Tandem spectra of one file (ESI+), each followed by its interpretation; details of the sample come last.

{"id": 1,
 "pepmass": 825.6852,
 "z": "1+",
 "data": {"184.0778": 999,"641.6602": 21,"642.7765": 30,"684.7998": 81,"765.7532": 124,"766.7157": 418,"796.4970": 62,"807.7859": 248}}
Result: Ion formula probably C48H94N2O6P+. This scan alone may not settle the call. RT = 23.0 min

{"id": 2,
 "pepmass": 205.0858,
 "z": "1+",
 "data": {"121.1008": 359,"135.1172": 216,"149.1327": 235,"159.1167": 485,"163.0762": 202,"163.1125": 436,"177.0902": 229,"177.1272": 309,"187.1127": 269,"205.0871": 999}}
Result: Ion formula C12H13O3+; adduct and structure open. This scan alone may not settle the call. RT = 23.0 min

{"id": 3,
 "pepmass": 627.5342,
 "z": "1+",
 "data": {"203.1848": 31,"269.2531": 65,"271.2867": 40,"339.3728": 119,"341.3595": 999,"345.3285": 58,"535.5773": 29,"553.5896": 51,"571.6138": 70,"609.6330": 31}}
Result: Ion formula C41H71O4+; adduct and structure open. This scan alone may not settle the call. Much of the strong signal is not assigned to this ion. RT = 23.0 min

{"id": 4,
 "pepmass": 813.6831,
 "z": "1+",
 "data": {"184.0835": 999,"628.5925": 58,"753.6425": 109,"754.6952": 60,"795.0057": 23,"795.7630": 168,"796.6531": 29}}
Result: Probably SM 42:2;O2, C47H93N2O6P, as [M+H]+. This ion alone may not settle the call. Estimated probability 0.76. RT = 23.2 min.
Peak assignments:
184.0835 = C8H12N2O3+•

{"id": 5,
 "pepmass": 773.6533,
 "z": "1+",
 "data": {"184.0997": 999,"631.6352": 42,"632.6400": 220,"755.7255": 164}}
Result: Probably PE-Cer 42:1;O2, C44H89N2O6P, as [M+H]+. Estimated probability 0.78. RT = 22.9 min.
Peak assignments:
184.0997 = C12H12N2+•

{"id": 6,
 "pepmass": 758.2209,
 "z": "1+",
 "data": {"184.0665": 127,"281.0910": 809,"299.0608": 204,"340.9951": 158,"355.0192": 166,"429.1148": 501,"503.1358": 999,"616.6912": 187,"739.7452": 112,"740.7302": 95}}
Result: Reads as siloxane background ion. This scan alone may not settle the call. Estimated probability 0.93. RT = 23.1 min

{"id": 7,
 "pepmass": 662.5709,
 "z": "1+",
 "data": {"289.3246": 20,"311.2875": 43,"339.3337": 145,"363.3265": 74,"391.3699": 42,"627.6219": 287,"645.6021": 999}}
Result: Ion formula probably C41H76NO5+. This scan alone may not settle the call. Much of the strong signal is not assigned to this ion. RT = 23.0 min

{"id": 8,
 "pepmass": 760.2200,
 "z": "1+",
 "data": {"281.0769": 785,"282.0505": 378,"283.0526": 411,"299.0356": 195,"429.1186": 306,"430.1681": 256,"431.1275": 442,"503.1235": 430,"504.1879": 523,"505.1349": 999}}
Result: Reads as siloxane background ion. This scan alone may not settle the call. Estimated probability 0.93. RT = 22.9 min

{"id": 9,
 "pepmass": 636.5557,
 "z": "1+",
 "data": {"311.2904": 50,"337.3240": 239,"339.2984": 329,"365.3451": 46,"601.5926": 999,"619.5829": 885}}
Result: Reads as inorganic or metal-containing ion. Estimated probability 0.80. RT = 22.7 min

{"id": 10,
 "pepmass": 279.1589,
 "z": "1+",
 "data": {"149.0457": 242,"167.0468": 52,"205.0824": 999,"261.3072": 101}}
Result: Ion formula C16H23O4+; adduct and structure open. This scan alone may not settle the call. Much of the strong signal is not assigned to this ion. RT = 22.6 min

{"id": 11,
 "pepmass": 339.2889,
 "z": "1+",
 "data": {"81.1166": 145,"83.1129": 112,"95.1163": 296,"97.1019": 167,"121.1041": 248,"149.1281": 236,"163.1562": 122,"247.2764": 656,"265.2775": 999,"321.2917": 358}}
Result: Ion formula C21H39O3+; adduct and structure open. This scan alone may not settle the call. Much of the strong signal is not assigned to this ion. RT = 22.7 min

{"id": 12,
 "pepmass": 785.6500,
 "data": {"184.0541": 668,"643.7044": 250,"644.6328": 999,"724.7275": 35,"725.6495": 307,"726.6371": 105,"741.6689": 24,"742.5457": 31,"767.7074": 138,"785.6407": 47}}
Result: A weak lead: PE-Cer 43:2;O2, C45H89N2O6P, [M+H]+. RT = 22.6 min

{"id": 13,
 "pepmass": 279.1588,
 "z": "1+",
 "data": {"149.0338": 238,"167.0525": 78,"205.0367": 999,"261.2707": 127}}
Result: Ion formula C16H23O4+; adduct and structure open. This scan alone may not settle the call. Much of the strong signal is not assigned to this ion. RT = 23.1 min

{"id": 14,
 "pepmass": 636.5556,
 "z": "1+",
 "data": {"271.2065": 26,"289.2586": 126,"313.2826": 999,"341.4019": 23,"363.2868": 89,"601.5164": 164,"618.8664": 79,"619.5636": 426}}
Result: Ion formula C39H74NO5+; adduct and structure open. Much of the strong signal is not assigned to this ion. RT = 23.2 min

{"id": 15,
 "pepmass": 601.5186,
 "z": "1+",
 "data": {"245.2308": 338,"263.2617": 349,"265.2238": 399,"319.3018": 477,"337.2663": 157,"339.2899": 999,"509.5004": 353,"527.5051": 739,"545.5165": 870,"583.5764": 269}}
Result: Ion formula probably C39H69O4+. RT = 22.7 min

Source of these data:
Organism or sample type: Homo sapiens
Acquired on: LTQ Orbitrap Velos
Preparation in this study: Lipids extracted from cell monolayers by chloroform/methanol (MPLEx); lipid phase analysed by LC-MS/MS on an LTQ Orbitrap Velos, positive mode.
Extract: chloroform/methanol lipid phase (MPLEx)
Treatment: mock infection (no virus)
Material: hepatocarcinoma cell line cells
Time: 24 h
Method: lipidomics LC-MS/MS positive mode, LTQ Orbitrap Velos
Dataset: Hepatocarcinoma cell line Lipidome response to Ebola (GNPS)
